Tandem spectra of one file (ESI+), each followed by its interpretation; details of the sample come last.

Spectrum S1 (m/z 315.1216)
149.0596:100[C9H9O2+] 105.0338:17[C7H5O+] 150.0628:12 121.1025:2 185.1169:1 99.0453:1 81.0710:1
Interpretation: Likely Diethylene glycol dibenzoate, O=C(OCCOCCOC(=O)c1ccccc1)c1ccccc1 or a close isomer (C18H18O5, [M+H]+). (p = 0.89). It comes off at 4.5 min.
Chance of each structure for C18H18O5 [M+H]+: Diethylene glycol dibenzoate, O=C(OCCOCCOC(=O)c1ccccc1)c1ccccc1: 0.42 | not listed: 0.58

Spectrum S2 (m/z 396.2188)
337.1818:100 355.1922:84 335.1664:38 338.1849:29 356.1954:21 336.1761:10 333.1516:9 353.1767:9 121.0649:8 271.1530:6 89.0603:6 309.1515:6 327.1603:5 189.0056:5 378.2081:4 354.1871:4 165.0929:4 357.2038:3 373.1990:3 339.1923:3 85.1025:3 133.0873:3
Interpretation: Fragments with one fitting formula: 121.0649 C8H9O+, 89.0603 C4H9O2+. It comes off at 5.5 min.

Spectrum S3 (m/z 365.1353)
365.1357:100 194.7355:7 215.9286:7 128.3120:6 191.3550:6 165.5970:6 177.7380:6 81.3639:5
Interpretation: Best ion formula, uncertain: C20H22NaO5+. This ion alone may not settle the call. It comes off at 4.9 min.

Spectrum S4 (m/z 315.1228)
149.0596:100[C9H9O2+] 105.0338:21[C7H5O+] 150.0651:10 107.0502:3 150.0535:3 246.1597:2 99.0451:1 102.0925:1 76.9211:1
Interpretation: Likely Diethylene glycol dibenzoate, O=C(OCCOCCOC(=O)c1ccccc1)c1ccccc1 or a close isomer (C18H18O5, [M+H]+). (p = 0.89). It comes off at 3.3 min.
Chance of each structure for C18H18O5 [M+H]+: Diethylene glycol dibenzoate, O=C(OCCOCCOC(=O)c1ccccc1)c1ccccc1: 0.42 | not listed: 0.58

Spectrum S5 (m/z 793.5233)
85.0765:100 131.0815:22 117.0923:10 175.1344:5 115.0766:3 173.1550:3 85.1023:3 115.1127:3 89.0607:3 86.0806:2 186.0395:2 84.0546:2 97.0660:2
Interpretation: Fragments with one fitting formula: 131.0815 C5H11N2O2+, 85.0765 C4H9N2+. It comes off at 6.2 min.

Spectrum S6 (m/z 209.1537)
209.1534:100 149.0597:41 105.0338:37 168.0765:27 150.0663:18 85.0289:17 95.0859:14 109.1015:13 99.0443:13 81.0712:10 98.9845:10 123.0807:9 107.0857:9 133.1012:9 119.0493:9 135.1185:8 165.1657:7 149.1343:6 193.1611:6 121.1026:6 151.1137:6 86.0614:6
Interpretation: Best ion formula, uncertain: C13H21O2+. This spectrum alone may not be enough to confirm it. It comes off at 5.3 min.

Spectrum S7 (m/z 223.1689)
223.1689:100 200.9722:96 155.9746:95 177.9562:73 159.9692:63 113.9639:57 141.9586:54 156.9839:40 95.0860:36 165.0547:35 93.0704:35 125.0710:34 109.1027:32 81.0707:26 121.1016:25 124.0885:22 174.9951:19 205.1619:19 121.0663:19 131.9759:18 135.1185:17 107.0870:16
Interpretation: Best ion formula, uncertain: C14H23O2+. May be an in-source fragment. Some main peaks are unassigned, so the spectrum may be mixed. It comes off at 5.1 min.

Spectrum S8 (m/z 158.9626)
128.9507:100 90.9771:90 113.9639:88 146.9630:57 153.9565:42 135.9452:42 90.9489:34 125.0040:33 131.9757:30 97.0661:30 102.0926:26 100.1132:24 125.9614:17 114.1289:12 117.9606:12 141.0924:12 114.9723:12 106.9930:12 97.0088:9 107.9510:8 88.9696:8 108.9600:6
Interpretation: Likely inorganic or metal-containing ion. (p = 0.80). It comes off at 4.7 min.

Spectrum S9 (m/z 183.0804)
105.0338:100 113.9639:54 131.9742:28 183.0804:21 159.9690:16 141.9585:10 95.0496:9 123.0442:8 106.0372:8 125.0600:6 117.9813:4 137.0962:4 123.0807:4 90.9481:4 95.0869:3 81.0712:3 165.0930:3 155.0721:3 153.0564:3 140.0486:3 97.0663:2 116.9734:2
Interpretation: [M+H]+ of C13H10O: Benzophenone, O=C(c1ccccc1)c1ccccc1. It comes off at 4.9 min.

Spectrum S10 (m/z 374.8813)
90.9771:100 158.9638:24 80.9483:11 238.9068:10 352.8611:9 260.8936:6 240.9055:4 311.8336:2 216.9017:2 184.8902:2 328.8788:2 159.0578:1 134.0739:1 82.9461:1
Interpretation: Likely inorganic or metal-containing ion. (p = 0.80). It comes off at 7.8 min.

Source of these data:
Source given for the study: drinking fountain
MS platform: Q Exactive
Preparation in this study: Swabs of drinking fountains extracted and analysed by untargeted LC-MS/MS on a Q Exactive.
Material: drinking fountain swab
Setting: public drinking fountain
Title: Wide MS Course Human Habitat Group 5
Keywords: Metabolomics, Meta-metabolimcs
Repository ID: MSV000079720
